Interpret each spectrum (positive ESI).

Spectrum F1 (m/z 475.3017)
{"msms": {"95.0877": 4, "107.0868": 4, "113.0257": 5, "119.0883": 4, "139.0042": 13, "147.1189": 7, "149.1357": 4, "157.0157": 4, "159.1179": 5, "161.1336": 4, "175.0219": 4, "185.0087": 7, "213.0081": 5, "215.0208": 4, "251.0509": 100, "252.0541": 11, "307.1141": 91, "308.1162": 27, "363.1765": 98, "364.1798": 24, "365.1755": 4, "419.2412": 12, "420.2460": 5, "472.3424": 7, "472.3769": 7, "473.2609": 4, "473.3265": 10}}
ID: C28H44O4P+; most likely C28H43O4P as [M+H]+. No structure assigned. RT = 8.1 min

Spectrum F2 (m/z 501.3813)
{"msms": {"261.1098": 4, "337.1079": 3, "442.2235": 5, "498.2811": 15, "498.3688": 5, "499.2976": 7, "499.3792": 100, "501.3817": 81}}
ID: Ion formula probably C26H54NaO7+. Another ion of the same compound would help confirm this. RT = 8.2 min

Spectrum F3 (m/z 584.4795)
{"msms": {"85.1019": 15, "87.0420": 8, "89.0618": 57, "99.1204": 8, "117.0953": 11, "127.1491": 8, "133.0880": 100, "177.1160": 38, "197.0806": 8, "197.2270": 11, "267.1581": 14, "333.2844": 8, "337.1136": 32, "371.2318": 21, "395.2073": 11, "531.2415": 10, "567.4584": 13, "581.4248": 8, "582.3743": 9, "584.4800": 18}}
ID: Ion formula probably C30H66NO9+. A better scan would help confirm this. RT = 8.1 min.
Peaks:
- 584.4800: C30H66NO9+ precursor
- 371.2318: C16H35O9+
- 267.1581: C15H23O4+
- 197.2270: C14H29+
- 197.0806: C10H13O4+
- 133.0880: C6H13O3+
- 127.1491: C9H19+
- 85.1019: C6H13+

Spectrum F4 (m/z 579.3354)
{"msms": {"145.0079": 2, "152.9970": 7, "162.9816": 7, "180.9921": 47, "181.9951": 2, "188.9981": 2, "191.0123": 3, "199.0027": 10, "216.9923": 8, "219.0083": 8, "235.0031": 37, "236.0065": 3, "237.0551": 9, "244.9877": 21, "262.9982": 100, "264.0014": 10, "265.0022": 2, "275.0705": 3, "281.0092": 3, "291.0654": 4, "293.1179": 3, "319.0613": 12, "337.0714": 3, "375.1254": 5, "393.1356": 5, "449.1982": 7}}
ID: Ion formula probably C28H52O10P+. A better scan would help confirm this. RT = 8.3 min

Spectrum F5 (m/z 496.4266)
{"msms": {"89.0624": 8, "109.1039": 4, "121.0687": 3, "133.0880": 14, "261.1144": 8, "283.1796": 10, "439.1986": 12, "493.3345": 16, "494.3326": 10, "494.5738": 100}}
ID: Ion formula probably C26H58NO7+. A better scan would help confirm this. Some main peaks are unassigned, so the spectrum may be mixed. RT = 8.0 min

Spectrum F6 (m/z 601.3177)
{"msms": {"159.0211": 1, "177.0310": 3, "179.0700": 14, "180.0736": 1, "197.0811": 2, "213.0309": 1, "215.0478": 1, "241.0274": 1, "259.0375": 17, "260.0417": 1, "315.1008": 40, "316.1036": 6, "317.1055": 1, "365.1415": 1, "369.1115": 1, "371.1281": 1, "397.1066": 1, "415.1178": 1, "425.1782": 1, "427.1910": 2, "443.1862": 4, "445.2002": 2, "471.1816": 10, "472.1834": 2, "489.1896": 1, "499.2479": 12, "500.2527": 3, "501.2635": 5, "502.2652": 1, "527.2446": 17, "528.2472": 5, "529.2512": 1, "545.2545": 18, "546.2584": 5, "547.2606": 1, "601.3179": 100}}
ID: C28H51NaO10P+; most likely C28H51O10P as [M+Na]+. No structure assigned. A better scan would help confirm this. RT = 8.2 min.
Peaks:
- 601.3179: C28H51NaO10P+ precursor
- 545.2545: C24H43NaO10P+ (C4H8 lost)
- 527.2446: C24H41NaO9P+ (C4H10O lost)
- 471.1816: C20H33NaO9P+ (C8H18O lost)

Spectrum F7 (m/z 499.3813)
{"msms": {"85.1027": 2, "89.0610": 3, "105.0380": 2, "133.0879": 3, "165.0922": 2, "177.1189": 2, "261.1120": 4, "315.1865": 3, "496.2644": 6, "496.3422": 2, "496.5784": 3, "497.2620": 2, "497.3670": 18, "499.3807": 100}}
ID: Low-mass fragments fit 89.0610 C4H9O2+, 85.1027 C6H13+. RT = 8.1 min

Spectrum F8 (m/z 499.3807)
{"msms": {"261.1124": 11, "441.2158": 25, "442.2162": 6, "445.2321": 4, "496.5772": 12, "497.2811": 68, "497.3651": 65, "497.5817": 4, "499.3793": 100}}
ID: Ion formula probably C32H51O4+. A better scan would help confirm this. RT = 8.2 min

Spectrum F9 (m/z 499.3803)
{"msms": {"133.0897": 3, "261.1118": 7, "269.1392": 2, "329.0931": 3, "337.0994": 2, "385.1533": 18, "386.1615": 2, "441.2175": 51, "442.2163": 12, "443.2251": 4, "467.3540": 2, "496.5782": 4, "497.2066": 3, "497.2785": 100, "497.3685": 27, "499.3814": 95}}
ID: Ion formula probably C30H52NaO4+. A better scan would help confirm this. Some main peaks are unassigned, so the spectrum may be mixed. RT = 8.2 min

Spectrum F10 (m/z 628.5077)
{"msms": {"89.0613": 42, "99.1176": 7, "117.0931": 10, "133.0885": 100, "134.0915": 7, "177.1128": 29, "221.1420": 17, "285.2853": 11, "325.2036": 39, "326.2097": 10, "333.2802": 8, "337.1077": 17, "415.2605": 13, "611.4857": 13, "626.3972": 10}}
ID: Ion formula probably C32H70NO10+. A better scan would help confirm this. RT = 8.1 min.
Peaks:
- 333.2802: C22H37O2+
- 325.2036: C18H29O5+
- 177.1128: C8H17O4+
- 117.0931: C6H13O2+
- 99.1176: C7H15+
- 89.0613: C4H9O2+

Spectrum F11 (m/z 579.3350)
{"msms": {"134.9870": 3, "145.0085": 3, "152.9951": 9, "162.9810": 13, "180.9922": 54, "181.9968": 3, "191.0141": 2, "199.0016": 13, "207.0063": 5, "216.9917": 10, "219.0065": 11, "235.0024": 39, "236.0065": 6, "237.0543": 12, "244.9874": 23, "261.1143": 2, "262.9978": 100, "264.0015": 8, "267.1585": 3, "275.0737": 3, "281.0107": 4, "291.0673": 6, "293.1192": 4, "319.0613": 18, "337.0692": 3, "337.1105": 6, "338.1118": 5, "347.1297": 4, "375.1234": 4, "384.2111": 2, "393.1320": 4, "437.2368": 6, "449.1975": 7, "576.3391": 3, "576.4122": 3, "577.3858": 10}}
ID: Ion formula probably C28H52O10P+. A better scan would help confirm this. RT = 8.3 min

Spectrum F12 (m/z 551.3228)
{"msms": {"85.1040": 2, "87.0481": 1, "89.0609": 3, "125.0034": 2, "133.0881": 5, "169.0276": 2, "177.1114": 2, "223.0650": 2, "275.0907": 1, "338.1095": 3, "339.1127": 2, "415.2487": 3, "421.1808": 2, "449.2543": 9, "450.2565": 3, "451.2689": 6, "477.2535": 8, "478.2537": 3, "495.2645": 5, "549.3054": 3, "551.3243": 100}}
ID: Ion formula probably C33H44FN2O4+. A better scan would help confirm this. RT = 8.5 min.
Chance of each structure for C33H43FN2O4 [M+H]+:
- 0.27 Cc1nc2c(cc(C3CCC(C)(C)CC3)n2C)c(-c2cc(F)c3c(c2C)CCCO3)c1C(OC(C)(C)C)C(=O)O
- 0.73 not listed
Peaks:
- 551.3243: C33H44FN2O4+ precursor
- 495.2645: C29H36FN2O4+ (C4H8 lost)
- 477.2535: C29H34FN2O3+ (C4H10O lost)
- 421.1808: C26H26FO4+ (C7H18N2 lost)
- 415.2487: C29H32FO+ (C4H12N2O3 lost)
- 339.1127: C19H16FN2O3+

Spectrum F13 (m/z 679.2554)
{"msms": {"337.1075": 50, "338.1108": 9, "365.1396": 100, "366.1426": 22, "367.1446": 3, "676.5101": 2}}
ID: Ranked ion formulas (unconfirmed): C33H43O15+, score 0.14; C40H39O10+, score 0.09. RT = 8.5 min

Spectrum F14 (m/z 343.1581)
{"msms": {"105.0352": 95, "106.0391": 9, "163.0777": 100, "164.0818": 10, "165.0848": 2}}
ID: Ion formula probably C20H23O5+. A better scan would help confirm this. RT = 8.1 min

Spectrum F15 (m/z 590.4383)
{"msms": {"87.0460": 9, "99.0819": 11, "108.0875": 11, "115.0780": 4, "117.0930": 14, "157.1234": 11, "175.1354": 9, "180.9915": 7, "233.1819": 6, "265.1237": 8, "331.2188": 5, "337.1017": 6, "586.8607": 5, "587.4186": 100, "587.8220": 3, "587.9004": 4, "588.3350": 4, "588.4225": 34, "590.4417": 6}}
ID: Low-mass fragments fit 117.0930 C6H13O2+, 87.0460 C4H7O2+. RT = 8.4 min

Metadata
Organism or sample type: Homo sapiens
MS platform: maXis
Preparation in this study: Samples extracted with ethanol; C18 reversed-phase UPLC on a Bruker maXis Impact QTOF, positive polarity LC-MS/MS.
Clinical group: healthy late preterm infant
Material: oral cavity swab
Method: C18 RP-UPLC maXis Impact positive mode
Tags: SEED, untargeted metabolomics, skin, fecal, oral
